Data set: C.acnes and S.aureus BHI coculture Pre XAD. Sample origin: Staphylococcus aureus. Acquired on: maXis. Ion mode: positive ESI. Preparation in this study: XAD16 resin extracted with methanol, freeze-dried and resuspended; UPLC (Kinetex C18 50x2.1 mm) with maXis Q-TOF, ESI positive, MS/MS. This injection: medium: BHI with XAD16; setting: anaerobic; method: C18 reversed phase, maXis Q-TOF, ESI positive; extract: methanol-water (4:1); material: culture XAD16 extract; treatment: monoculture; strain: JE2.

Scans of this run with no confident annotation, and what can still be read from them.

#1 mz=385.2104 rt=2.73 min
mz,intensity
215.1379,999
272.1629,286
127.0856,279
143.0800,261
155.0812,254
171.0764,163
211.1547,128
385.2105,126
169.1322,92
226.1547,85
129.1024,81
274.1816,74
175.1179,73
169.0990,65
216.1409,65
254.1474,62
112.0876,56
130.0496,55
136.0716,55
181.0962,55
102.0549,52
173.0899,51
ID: Best ion formula, uncertain: C17H29N4O6+. Estimated probability 0.56.
Peak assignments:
  385.2105 precursor
  226.1547 C11H20N3O2+
  215.1379 C10H19N2O3+
  211.1547 C10H19N4O+
  181.0962 C9H13N2O2+
  171.0764 C7H11N2O3+
  155.0812 C7H11N2O2+
  136.0716 C3H10N3O3+
  130.0496 C5H8NO3+
  129.1024 C6H13N2O+
  112.0876 C5H10N3+
  102.0549 C4H8NO2+

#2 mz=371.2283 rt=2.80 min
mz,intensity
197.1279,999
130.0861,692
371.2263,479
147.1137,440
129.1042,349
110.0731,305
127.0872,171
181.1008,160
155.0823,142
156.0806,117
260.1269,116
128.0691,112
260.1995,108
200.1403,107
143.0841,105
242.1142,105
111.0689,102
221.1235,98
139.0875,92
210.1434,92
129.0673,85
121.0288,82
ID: Likely formula C17H30N4O5 ([M+H]+, ion C17H31N4O5+). Estimated probability 0.79.
Structure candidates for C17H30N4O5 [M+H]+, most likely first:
  0.11 Pyroglutamylisoleucyllysine, CCC(C)C(NC(=O)C1CCC(=O)N1)C(=O)NC(CCCCN)C(=O)O
  0.11 PyroGlu-Leu-Lys, CC(C)CC(NC(=O)C1CCC(=O)N1)C(=O)NC(CCCCN)C(=O)O
  0.78 not listed
Peak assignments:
  371.2263 precursor
  260.1269 C15H18NO3+
  242.1142 C10H16N3O4+
  221.1235 C7H17N4O4+
  200.1403 C9H18N3O2+
  197.1279 C10H17N2O2+
  181.1008 C14H13+
  156.0806 C11H10N+
  155.0823 C7H11N2O2+
  147.1137 C6H15N2O2+
  139.0875 C7H11N2O+
  130.0861 C6H12NO2+
  127.0872 C6H11N2O+
  121.0288 C7H5O2+

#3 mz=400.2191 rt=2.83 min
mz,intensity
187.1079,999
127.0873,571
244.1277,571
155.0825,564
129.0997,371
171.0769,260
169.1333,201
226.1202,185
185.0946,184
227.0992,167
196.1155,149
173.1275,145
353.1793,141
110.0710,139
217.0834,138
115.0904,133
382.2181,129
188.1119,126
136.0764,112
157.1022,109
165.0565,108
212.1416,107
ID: Likely formula C17H29N5O6 ([M+H]+, ion C17H30N5O6+). Class: Polypeptides. Estimated probability 0.84.
Peak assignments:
  227.0992 C5H15N4O6+
  226.1202 C12H18O4+•
  217.0834 C11H11N3O2+•
  187.1079 C8H15N2O3+
  185.0946 C11H11N3+•
  171.0769 C7H11N2O3+
  169.1333 C9H17N2O+
  165.0565 C12H7N+•
  157.1022 C12H13+
  155.0825 C7H11N2O2+
  136.0764 C8H10NO+
  127.0873 C6H11N2O+
  110.0710 C5H8N3+

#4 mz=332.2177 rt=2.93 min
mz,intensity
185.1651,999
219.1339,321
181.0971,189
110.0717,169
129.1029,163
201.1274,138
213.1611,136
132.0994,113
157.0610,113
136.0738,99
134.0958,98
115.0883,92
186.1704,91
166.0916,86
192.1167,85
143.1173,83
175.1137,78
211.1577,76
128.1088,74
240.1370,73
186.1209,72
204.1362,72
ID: Best ion formula, uncertain: C15H30N3O5+. Estimated probability 0.87.
Peak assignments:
  219.1339 C9H19N2O4+
  201.1274 C14H17O+
  185.1651 C10H21N2O+
  181.0971 C9H13N2O2+
  157.0610 C6H9N2O3+
  143.1173 C7H15N2O+
  134.0958 C9H12N+
  129.1029 C6H13N2O+
  110.0717 C5H8N3+

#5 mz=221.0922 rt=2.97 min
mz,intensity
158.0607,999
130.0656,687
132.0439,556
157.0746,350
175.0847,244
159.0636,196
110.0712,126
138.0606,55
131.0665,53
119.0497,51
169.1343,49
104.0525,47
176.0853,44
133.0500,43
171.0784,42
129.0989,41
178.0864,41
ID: Tentatively Oxindolylalanine, NC(CC1C(=O)Nc2ccccc21)C(=O)O (C11H12N2O3, [M+H]+). A better scan would help confirm this. Estimated probability 0.51.
Structure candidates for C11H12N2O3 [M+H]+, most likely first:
  0.51 Oxindolylalanine, NC(CC1C(=O)Nc2ccccc21)C(=O)O
  0.03 2-amino-3-(3-hydroxyindol-3-yl)propanoic acid, NC(CC1(O)C=Nc2ccccc21)C(=O)O
  0.46 not listed
Peak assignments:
  178.0864 C10H12NO2+ (loss of HNCO)
  158.0607 C10H8NO+ (loss of CH5NO2)
  132.0439 C8H6NO+ (loss of C3H7NO2)
  130.0656 C9H8N+ (loss of C2H5NO3)
  119.0497 C8H7O+

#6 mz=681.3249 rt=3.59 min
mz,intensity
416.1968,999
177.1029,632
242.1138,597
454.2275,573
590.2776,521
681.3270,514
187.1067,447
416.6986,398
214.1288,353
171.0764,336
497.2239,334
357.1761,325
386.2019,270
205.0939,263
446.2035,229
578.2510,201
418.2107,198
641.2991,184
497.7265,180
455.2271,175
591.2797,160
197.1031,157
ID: Small ions: 171.0764 C7H11N2O3+. Formula: undetermined. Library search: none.

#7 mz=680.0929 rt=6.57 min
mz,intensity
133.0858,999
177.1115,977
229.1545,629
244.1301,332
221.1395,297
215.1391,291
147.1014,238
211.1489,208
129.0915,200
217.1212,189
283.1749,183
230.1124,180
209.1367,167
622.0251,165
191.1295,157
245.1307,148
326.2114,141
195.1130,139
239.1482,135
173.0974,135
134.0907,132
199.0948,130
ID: Small ions: 129.0915 C7H13O2+. Formula: undetermined. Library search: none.

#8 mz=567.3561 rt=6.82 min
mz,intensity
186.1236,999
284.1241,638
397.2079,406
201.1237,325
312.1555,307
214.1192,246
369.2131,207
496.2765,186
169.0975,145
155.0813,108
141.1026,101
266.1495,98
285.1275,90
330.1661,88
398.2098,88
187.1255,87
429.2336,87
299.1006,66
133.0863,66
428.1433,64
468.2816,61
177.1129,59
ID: Small ions: 141.1026 C7H13N2O+, 133.0863 C6H13O3+. Formula: undetermined. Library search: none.

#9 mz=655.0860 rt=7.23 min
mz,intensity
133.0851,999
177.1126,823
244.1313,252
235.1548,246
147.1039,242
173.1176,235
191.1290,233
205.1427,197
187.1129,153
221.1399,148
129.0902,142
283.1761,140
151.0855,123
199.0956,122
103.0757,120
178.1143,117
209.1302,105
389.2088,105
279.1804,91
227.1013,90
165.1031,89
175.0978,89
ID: Small ions: 173.1176 C9H17O3+, 103.0757 C5H11O2+. Formula: undetermined. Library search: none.

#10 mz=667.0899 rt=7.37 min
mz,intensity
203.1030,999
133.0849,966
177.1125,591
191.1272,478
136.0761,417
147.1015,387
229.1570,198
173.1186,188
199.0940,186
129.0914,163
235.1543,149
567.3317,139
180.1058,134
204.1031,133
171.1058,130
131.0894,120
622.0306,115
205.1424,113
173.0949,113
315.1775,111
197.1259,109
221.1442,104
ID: Neutral losses: C2H7N to 622.0306. Small ions: 136.0761 C8H10NO+, 129.0914 C7H13O2+. Formula: undetermined. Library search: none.

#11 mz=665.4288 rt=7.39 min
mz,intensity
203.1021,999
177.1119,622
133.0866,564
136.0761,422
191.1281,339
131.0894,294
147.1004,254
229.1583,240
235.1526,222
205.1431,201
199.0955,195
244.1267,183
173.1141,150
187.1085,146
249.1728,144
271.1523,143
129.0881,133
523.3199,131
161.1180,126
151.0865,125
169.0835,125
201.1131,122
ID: Small ions: 161.1180 C8H17O3+, 136.0761 C8H10NO+, 133.0866 C6H13O3+. Formula: undetermined. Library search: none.

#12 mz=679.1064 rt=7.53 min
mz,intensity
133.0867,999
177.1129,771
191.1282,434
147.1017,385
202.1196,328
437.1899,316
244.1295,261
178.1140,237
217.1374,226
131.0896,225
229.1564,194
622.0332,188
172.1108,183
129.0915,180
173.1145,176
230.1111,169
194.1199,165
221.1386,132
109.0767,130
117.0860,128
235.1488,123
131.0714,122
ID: Small ions: 133.0867 C6H13O3+, 129.0915 C7H13O2+, 109.0767 C6H9N2+. Formula: undetermined. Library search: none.

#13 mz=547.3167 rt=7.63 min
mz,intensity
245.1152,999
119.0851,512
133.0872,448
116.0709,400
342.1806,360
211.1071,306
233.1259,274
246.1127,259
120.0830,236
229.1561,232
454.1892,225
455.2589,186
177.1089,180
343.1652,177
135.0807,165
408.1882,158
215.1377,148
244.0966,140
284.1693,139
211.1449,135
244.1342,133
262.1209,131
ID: Small ions: 135.0807 C9H11O+, 119.0851 C9H11+, 116.0709 C5H10NO2+. Formula: undetermined. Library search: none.

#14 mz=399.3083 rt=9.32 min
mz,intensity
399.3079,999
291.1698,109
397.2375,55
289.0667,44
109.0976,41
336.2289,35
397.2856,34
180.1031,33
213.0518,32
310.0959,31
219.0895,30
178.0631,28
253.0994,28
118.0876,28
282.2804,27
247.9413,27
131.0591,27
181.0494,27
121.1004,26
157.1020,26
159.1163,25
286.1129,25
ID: Small ions: 159.1163 C12H15+, 157.1020 C12H13+, 121.1004 C9H13+. Formula: undetermined. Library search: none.

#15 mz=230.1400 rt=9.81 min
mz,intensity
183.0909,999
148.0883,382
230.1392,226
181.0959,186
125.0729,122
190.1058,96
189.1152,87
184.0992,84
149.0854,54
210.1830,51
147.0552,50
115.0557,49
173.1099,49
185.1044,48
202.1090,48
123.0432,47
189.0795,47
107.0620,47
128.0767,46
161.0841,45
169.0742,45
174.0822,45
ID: Best ion formula, uncertain: C12H16N5+. A better scan would help confirm this.

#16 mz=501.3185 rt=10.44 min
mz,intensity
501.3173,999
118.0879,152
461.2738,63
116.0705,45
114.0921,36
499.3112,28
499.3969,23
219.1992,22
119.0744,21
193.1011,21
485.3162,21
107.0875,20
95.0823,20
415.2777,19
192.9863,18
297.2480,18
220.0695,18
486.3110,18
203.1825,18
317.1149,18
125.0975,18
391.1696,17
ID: Small ions: 116.0705 C5H10NO2+, 114.0921 C6H12NO+. Formula: undetermined. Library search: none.

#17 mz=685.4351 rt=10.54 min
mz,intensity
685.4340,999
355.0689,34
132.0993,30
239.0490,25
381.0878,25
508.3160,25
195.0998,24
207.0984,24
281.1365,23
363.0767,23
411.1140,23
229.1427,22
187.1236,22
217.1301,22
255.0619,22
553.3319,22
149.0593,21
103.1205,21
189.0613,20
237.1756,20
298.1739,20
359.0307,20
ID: The ion is C42H63NaO4P+. This ion alone may not settle the call.

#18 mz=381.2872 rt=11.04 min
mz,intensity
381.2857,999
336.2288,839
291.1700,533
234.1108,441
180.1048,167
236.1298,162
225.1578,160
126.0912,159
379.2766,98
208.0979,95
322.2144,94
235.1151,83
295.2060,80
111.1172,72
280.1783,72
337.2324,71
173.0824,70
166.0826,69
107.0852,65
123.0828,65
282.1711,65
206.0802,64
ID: Likely formula C20H36N4O3 ([M+H]+, ion C20H37N4O3+).

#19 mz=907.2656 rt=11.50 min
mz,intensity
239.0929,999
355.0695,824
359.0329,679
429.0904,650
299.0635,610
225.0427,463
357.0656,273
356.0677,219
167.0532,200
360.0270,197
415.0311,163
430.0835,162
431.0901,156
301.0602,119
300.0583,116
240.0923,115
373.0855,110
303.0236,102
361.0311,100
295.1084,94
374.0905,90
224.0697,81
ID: Likely siloxane background ion. Estimated probability 0.95.

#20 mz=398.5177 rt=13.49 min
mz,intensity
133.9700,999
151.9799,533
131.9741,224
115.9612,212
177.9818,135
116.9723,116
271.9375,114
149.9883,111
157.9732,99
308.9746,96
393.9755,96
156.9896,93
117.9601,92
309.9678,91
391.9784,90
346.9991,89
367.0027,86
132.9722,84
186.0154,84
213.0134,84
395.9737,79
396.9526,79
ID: Likely inorganic or metal-containing ion. Estimated probability 0.65.
